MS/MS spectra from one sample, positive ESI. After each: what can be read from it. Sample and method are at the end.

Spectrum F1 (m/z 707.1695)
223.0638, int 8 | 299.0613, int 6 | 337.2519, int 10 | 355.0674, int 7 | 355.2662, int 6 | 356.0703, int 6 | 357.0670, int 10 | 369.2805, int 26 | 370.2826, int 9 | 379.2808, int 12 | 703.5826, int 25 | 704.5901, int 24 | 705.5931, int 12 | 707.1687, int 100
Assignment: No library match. Formula: undetermined. tR 362 s.

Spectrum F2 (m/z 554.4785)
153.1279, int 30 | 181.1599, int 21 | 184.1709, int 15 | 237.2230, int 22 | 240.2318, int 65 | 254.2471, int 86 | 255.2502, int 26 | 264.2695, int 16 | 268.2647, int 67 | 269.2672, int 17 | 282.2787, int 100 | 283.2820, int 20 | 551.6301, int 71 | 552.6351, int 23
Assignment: Tentative composition C33H64NO5+. tR 394 s.
Ranked candidates for C33H63NO5 [M+H]+: 2-(7-nonadecanoyloxydodecanoylamino)acetic acid, CCCCCCCCCCCCCCCCCCC(=O)OC(CCCCC)CCCCCC(=O)NCC(=O)O: 0.05; Topostin B-553, CCCCCCCCCCCCCC(CC(=O)NCC(=O)O)OC(=O)CCCCCCCCCCCC(C)C: 0.03; 2-(8-hexadecanoyloxypentadecanoylamino)acetic acid, CCCCCCCCCCCCCCCC(=O)OC(CCCCCCC)CCCCCCC(=O)NCC(=O)O: 0.03; 2-(7-octadecanoyloxytridecanoylamino)acetic acid, CCCCCCCCCCCCCCCCCC(=O)OC(CCCCCC)CCCCCC(=O)NCC(=O)O: 0.03; 2-(9-undecanoyloxyicosanoylamino)acetic acid, CCCCCCCCCCCC(CCCCCCCC(=O)NCC(=O)O)OC(=O)CCCCCCCCCC: 0.03; something else: 0.83
Peaks: 153.1279 C10H17O+; 240.2318 C15H30NO+; 254.2471 C16H32NO+; 282.2787 C18H36NO+

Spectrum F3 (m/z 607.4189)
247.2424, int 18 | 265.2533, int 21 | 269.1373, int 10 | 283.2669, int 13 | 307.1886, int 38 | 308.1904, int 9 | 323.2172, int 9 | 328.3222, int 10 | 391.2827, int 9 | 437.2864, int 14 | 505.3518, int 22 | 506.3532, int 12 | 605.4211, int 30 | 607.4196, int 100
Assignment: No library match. Formula: undetermined. tR 395 s.

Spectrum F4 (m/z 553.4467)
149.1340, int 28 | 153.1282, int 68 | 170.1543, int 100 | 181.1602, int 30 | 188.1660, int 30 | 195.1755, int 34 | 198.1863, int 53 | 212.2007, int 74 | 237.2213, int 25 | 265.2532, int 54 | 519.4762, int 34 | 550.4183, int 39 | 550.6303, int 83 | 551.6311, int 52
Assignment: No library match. Formula: undetermined. Small ions: 170.1543 C10H20NO+. tR 389 s.

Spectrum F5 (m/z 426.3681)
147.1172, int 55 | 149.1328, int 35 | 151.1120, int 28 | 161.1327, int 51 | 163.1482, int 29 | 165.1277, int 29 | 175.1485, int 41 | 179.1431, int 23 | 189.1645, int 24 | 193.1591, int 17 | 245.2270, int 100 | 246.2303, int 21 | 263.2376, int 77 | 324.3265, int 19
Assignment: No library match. Formula: undetermined. Small ions: 165.1277 C11H17O+, 163.1482 C12H19+, 161.1327 C12H17+, 151.1120 C10H15O+, 149.1328 C11H17+, 147.1172 C11H15+. tR 376 s.

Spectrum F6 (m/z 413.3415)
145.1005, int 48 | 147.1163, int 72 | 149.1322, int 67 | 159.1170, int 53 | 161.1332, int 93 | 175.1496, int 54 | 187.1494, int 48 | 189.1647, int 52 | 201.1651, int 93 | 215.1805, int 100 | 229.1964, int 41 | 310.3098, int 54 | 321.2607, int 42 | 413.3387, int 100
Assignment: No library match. Formula: undetermined. Small ions: 159.1170 C12H15+, 149.1322 C11H17+, 147.1163 C11H15+, 145.1005 C11H13+. tR 360 s.

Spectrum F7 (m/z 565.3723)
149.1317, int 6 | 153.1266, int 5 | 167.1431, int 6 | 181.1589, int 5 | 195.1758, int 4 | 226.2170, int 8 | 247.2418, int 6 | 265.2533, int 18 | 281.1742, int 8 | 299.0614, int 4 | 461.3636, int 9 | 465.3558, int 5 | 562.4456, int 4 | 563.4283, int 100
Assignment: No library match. Formula: undetermined. Small ions: 167.1431 C11H19O+, 149.1317 C11H17+. tR 386 s.

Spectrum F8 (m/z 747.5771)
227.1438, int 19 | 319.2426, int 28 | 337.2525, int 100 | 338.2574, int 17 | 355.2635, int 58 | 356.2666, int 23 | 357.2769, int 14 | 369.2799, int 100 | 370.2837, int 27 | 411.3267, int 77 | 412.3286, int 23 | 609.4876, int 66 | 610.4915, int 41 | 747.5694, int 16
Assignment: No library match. Formula: undetermined. tR 394 s.

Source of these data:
Mass spectrometer: maXis
This injection: method: LC-MS/MS, maXis Q-ToF, positive mode; run type: standard; material: synthetic acyl ester mixture with fatty acid C5:0
Data set: Synthetic mixtures of acyl esters
